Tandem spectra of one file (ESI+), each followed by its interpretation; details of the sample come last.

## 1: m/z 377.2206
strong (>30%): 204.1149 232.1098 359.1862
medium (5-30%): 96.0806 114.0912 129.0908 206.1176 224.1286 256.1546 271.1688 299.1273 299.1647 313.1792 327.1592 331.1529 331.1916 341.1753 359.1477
Probably not a sample metabolite as such: calcium adduct ion, CaC15H35N3O5+. Confidence 0.56. It comes off at 7.3 min.

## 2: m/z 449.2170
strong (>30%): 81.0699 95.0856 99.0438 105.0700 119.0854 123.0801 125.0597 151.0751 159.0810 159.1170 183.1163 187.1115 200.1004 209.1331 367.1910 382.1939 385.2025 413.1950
C24H33O8+; most likely C24H32O8 as [M+H]+. No structure assigned. Confidence 0.83. It comes off at 7.4 min.
Peak assignments: 81.0699: C6H9+; 95.0856: C7H11+; 99.0438: C5H7O2+; 105.0700: C8H9+; 119.0854: C9H11+; 123.0801: C8H11O+; 125.0597: C7H9O2+; 151.0751: C9H11O2+; 159.0810: C11H11O+; 159.1170: C12H15+; 183.1163: C14H15+; 187.1115: C13H15O+; 209.1331: C16H17+; 367.1910: C23H27O4+ (CH6O4 lost); 385.2025: C23H29O5+ (CH2O2 + H2O lost); 413.1950: C24H29O6+ (2 H2O lost)

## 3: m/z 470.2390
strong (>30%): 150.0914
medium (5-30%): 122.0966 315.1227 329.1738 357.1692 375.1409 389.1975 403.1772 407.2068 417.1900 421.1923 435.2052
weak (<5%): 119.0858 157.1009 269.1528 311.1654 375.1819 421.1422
Composition C23H36NO9+; not identified further. This scan alone may not settle the call. Confidence 0.93. It comes off at 7.3 min.
Peak assignments: 119.0858: C9H11+; 150.0914: C9H12NO+; 157.1009: C12H13+; 329.1738: C20H25O4+; 357.1692: C21H25O5+; 375.1819: C21H27O6+ (C2H9NO3 lost); 389.1975: C22H29O6+ (CH7NO3 lost); 403.1772: C22H27O7+ (CH9NO2 lost); 407.2068: C22H31O7+ (CH5NO2 lost); 417.1900: C23H29O7+ (2 H2O + NH3 lost)

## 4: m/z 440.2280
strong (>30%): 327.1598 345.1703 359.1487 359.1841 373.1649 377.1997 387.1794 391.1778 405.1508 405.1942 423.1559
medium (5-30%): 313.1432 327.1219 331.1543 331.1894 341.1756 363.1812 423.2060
C22H34NO8+; most likely C22H30O8 as [M+NH4]+. No structure assigned. Confidence 0.96. It comes off at 7.1 min.
Peak assignments: 313.1432: C19H21O4+; 327.1219: C19H19O5+; 327.1598: C20H23O4+; 331.1543: C19H23O5+; 331.1894: C20H27O4+; 341.1756: C21H25O4+ (CH9NO4 lost); 345.1703: C20H25O5+ (C2H9NO3 lost); 359.1487: C20H23O6+ (C2H11NO2 lost); 359.1841: C21H27O5+ (CH7NO3 lost); 363.1812: C20H27O6+ (C2H7NO2 lost); 373.1649: C21H25O6+ (CH9NO2 lost); 387.1794: C22H27O6+ (2 H2O + NH3 lost)

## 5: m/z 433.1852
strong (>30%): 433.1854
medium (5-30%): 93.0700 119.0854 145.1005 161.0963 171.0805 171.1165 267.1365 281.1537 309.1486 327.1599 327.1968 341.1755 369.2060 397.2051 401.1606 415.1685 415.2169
Ion formula probably C23H29O8+. Confidence 0.78. It comes off at 7.1 min.
Peak assignments: 93.0700: C7H9+; 119.0854: C9H11+; 145.1005: C11H13+; 161.0963: C11H13O+; 171.0805: C12H11O+; 171.1165: C13H15+; 281.1537: C19H21O2+; 309.1486: C20H21O3+; 327.1599: C20H23O4+; 327.1968: C21H27O3+; 341.1755: C21H25O4+ (C2H4O4 lost); 401.1606: C22H25O7+ (CH4O lost); 433.1854: precursor

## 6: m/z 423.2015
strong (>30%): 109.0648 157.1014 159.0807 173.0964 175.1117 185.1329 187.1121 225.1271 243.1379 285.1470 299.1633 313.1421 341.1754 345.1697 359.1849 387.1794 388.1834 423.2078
Ion formula probably C22H31O8+. Confidence 0.89. It comes off at 7.1 min.
Peak assignments: 109.0648: C7H9O+; 157.1014: C12H13+; 159.0807: C11H11O+; 173.0964: C12H13O+; 175.1117: C12H15O+; 185.1329: C14H17+; 187.1121: C13H15O+; 225.1271: C16H17O+; 243.1379: C16H19O2+; 299.1633: C19H23O3+; 313.1421: C19H21O4+; 341.1754: C21H25O4+ (CH6O4 lost); 345.1697: C20H25O5+ (C2H6O3 lost); 359.1849: C21H27O5+ (CH2O2 + H2O lost); 387.1794: C22H27O6+ (2 H2O lost)

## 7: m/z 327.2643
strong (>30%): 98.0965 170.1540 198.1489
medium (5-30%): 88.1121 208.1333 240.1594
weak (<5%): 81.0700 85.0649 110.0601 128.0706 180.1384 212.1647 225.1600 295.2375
C18H35N2O3+; most likely C18H34N2O3 as [M+H]+. No structure assigned. Confidence 0.89. It comes off at 7.4 min.
Peak assignments: 81.0700: C6H9+; 88.1121: C5H14N+; 98.0965: C6H12N+; 110.0601: C6H8NO+; 170.1540: C10H20NO+; 198.1489: C11H20NO2+; 240.1594: C13H22NO3+ (C5H13N lost)

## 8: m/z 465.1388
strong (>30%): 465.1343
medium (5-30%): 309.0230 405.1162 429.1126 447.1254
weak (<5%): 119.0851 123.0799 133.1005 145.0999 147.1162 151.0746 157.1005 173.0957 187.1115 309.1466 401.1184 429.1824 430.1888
Ranked ion formulas (unconfirmed): C21H22N4NaO7+, score 0.23; C27H21N4O2S+, score 0.12. Losses from the precursor: C2H4O2 to 405.1162. Low-mass fragments fit 157.1005 C12H13+, 147.1162 C11H15+, 133.1005 C10H13+, 119.0851 C9H11+. It comes off at 7.3 min.

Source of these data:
Source given for the study: environmental samples
Mass spectrometer: Q Exactive
Method: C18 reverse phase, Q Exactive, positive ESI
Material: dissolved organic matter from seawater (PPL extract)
Extract: solid phase extraction (PPL), methanol
Title: Lab ETNP 2017 and 2018
Keywords: DOM, marine metabolomes
Repository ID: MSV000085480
